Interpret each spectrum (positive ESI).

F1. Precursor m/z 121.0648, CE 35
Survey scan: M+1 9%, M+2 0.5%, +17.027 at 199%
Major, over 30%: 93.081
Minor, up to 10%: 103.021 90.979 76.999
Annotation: Best ion formula, uncertain: C8H9O+. Another ion of the same compound would help confirm this. Much of the strong signal is not assigned to this ion. Retention time: 13.0 min.

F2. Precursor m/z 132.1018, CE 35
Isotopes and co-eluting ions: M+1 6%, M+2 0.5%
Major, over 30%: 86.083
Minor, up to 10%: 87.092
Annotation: The ion is C6H14NO2+. Much of the strong signal is not assigned to this ion. Retention time: 13.0 min.

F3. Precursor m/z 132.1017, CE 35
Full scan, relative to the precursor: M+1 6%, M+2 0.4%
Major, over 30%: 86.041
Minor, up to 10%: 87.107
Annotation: Best ion formula, uncertain: C6H14NO2+. This scan alone may not settle the call. Much of the strong signal is not assigned to this ion. Retention time: 13.0 min.

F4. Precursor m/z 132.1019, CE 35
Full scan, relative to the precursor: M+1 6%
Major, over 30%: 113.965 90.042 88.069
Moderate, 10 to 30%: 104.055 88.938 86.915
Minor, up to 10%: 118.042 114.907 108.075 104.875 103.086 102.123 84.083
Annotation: Best ion formula, uncertain: C6H14NO2+. Much of the strong signal is not assigned to this ion. Retention time: 13.1 min.

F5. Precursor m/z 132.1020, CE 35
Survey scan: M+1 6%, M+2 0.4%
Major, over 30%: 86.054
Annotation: The ion is C6H14NO2+. This scan alone may not settle the call. Much of the strong signal is not assigned to this ion. Retention time: 13.4 min.

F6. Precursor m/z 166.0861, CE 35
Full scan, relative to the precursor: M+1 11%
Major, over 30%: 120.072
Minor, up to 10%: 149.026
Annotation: Best ion formula, uncertain: C9H12NO2+. This scan alone may not settle the call. Much of the strong signal is not assigned to this ion. Retention time: 14.9 min.

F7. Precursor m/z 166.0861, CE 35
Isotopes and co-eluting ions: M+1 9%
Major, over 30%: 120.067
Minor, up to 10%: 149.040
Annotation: Best ion formula, uncertain: C9H12NO2+. This scan alone may not settle the call. Much of the strong signal is not assigned to this ion. Retention time: 14.9 min.

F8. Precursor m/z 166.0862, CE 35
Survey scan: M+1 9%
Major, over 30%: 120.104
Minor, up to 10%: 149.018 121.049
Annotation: Best ion formula, uncertain: C9H12NO2+. This scan alone may not settle the call. Much of the strong signal is not assigned to this ion. Retention time: 14.9 min.

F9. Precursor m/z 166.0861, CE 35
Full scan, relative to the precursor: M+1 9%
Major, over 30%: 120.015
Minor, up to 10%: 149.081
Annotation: Best ion formula, uncertain: C9H12NO2+. This scan alone may not settle the call. Much of the strong signal is not assigned to this ion. Retention time: 15.0 min.

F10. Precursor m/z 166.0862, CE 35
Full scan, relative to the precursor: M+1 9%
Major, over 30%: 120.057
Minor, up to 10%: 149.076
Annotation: Best ion formula, uncertain: C9H12NO2+. This scan alone may not settle the call. Retention time: 15.0 min.

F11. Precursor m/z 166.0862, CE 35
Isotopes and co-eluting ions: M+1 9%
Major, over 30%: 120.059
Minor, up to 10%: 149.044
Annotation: Best ion formula, uncertain: C9H12NO2+. This scan alone may not settle the call. Much of the strong signal is not assigned to this ion. Retention time: 15.0 min.

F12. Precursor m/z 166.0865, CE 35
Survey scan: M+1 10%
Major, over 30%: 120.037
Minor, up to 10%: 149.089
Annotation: Best ion formula, uncertain: C9H12NO2+. This scan alone may not settle the call. Much of the strong signal is not assigned to this ion. Retention time: 15.0 min.

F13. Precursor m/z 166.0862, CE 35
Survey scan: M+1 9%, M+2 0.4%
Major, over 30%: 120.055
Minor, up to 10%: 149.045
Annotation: Best ion formula, uncertain: C9H12NO2+. This scan alone may not settle the call. Much of the strong signal is not assigned to this ion. Retention time: 15.1 min.

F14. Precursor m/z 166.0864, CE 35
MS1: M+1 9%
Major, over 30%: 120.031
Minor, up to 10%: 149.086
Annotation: Best ion formula, uncertain: C9H12NO2+. This scan alone may not settle the call. Much of the strong signal is not assigned to this ion. Retention time: 15.1 min.

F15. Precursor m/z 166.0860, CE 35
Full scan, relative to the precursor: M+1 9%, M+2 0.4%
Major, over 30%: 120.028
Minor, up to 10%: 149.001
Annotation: Best ion formula, uncertain: C9H12NO2+. This scan alone may not settle the call. Much of the strong signal is not assigned to this ion. Retention time: 15.1 min.

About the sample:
Listed for the study as a whole: Physcomitrium patens, blank sample
MS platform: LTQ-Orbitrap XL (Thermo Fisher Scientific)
Run details: organism: Physcomitrium patens; strain: Gransden; treatment: 34S treatment; tissue: gametophore
Title: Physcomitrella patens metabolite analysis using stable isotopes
